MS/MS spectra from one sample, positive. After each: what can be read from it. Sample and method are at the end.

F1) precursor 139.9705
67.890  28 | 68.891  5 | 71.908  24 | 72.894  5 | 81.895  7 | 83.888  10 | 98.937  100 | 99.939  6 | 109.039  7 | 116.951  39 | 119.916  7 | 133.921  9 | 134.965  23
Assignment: Reads as inorganic or metal-containing ion. tR 581 s.

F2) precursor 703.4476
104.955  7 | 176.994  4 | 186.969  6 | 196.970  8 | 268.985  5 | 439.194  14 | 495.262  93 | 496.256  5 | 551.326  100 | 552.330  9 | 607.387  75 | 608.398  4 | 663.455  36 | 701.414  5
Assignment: Best ion formula, uncertain: C42H65NaO5P+. tR 504 s.

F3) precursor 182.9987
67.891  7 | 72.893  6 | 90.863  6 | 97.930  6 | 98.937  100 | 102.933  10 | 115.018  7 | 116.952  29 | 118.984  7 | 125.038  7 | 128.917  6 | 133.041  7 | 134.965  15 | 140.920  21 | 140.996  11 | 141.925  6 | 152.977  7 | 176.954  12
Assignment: Reads as inorganic or metal-containing ion. tR 594 s.

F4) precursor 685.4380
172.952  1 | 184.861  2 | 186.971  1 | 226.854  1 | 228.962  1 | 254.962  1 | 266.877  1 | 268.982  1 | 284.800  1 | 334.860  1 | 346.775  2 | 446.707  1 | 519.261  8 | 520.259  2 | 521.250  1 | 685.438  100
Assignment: Best ion formula, uncertain: C42H63NaO4P+. Another ion of the same compound would help confirm this. tR 424 s.

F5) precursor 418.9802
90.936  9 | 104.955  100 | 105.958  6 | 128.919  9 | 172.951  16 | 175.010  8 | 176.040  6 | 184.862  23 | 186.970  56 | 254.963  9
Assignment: Reads as inorganic or metal-containing ion. tR 381 s.

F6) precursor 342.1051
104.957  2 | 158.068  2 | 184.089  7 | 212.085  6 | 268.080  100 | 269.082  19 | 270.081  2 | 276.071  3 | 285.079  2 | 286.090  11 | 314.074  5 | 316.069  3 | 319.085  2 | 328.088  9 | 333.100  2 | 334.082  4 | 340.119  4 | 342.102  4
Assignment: Not annotated. tR 267 s.

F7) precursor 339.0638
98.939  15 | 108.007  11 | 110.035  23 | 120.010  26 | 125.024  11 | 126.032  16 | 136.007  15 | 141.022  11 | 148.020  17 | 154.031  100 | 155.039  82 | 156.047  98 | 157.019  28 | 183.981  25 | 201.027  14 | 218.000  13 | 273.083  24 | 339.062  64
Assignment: Fragments with one fitting formula: 125.024 C6H5O3+, 110.035 C4H4N3O+. tR 196 s.

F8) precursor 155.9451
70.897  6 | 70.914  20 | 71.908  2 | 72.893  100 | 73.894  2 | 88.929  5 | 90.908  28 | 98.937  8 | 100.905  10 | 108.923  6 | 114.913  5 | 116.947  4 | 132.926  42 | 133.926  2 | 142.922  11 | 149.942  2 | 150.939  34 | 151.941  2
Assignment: Reads as inorganic or metal-containing ion. tR 574 s.

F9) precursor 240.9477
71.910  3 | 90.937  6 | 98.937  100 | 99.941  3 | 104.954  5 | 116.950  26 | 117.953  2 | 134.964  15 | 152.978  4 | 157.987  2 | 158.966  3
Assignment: Reads as inorganic or metal-containing ion. tR 570 s.

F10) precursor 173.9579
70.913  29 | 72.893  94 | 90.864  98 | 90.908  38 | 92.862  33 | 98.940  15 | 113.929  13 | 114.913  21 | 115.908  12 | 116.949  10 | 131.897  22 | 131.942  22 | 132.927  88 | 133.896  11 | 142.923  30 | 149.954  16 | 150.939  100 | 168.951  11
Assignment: Reads as inorganic or metal-containing ion. tR 578 s.

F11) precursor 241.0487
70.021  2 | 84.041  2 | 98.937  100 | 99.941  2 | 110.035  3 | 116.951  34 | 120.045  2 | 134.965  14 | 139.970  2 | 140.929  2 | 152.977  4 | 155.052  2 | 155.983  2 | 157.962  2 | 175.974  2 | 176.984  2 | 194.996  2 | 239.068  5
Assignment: Reads as inorganic or metal-containing ion. tR 174 s.

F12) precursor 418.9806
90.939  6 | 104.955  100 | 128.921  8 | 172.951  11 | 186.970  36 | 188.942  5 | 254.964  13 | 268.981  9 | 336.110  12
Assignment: Reads as inorganic or metal-containing ion. tR 359 s.

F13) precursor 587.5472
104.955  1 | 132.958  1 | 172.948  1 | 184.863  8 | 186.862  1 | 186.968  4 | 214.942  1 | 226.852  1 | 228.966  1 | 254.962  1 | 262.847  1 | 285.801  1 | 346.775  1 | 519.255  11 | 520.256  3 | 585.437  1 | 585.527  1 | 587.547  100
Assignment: Reads as inorganic or metal-containing ion. This scan alone may not settle the call. tR 416 s.

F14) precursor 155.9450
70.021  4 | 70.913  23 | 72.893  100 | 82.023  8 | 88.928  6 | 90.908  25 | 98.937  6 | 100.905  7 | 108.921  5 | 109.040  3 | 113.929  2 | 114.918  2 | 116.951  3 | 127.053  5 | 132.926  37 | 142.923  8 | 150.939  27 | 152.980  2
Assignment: Reads as inorganic or metal-containing ion. tR 599 s.

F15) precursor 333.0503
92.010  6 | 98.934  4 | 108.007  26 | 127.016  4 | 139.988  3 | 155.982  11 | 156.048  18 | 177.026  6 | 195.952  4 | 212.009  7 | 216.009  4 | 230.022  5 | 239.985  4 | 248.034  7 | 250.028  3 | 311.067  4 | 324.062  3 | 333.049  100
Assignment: Reads as inorganic or metal-containing ion. This scan alone may not settle the call. tR 198 s.

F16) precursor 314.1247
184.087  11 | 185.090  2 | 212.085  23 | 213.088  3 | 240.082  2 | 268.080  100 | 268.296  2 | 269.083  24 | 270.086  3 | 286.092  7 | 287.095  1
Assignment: Tentative formulas, best first: C14H20NO7+, score 0.20. tR 262 s.

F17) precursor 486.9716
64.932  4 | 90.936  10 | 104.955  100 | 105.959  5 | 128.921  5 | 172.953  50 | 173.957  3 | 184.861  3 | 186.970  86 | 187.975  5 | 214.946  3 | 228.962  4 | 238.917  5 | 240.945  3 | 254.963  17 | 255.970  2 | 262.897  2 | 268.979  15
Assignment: Reads as inorganic or metal-containing ion. tR 567 s.

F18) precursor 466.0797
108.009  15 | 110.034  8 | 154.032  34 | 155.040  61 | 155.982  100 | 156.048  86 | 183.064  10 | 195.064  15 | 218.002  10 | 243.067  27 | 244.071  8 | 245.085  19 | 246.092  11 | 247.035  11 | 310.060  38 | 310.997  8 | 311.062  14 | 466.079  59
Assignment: Fragments with one fitting formula: 110.034 C4H4N3O+. tR 220 s.

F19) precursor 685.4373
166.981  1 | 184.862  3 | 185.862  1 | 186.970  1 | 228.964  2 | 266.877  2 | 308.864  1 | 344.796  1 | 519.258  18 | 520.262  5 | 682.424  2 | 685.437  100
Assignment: Best ion formula, uncertain: C42H63NaO4P+. Another ion of the same compound would help confirm this. tR 399 s.

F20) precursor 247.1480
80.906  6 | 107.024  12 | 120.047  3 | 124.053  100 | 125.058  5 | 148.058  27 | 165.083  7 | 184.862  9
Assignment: Tentative formulas, best first: C11H23N2O2S+, score 0.31. tR 439 s.

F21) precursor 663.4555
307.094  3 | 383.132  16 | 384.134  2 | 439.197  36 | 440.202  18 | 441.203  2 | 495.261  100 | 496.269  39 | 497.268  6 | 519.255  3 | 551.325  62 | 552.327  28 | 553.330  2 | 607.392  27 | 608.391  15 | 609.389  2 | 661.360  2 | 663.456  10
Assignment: Neutral losses: C4H8 to 607.392. Best ion formula, uncertain: C42H64O4P+. The call may need more than this one scan. tR 502 s.

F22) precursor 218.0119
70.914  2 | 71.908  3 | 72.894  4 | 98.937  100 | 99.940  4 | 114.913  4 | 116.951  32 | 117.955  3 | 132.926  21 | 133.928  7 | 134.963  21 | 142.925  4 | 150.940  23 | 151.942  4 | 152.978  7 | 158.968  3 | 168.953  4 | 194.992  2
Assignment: Reads as inorganic or metal-containing ion. tR 118 s.

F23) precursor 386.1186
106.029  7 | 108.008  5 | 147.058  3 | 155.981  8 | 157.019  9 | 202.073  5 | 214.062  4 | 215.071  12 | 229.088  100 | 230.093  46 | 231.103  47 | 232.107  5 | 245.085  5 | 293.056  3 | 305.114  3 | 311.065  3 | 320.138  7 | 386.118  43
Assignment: Tentative formulas, best first: C19H20N3O4S+, score 0.24. tR 254 s.

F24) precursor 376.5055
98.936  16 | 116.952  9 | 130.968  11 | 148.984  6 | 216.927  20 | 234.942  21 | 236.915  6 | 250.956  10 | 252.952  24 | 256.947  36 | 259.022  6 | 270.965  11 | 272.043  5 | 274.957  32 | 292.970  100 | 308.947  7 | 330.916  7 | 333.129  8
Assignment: Reads as inorganic or metal-containing ion. tR 127 s.

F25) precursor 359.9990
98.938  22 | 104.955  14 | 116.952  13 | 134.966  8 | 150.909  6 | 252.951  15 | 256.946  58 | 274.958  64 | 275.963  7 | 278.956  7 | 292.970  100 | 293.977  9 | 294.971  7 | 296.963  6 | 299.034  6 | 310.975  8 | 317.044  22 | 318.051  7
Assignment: Reads as inorganic or metal-containing ion. tR 588 s.

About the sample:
Acquired on: impact HD
Preparation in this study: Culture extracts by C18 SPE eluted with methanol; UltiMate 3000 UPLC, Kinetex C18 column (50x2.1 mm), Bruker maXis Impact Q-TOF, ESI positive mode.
Sample: run type: pooled QC
Study: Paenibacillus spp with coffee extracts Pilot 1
Keywords: Paenibacillus, Coffee
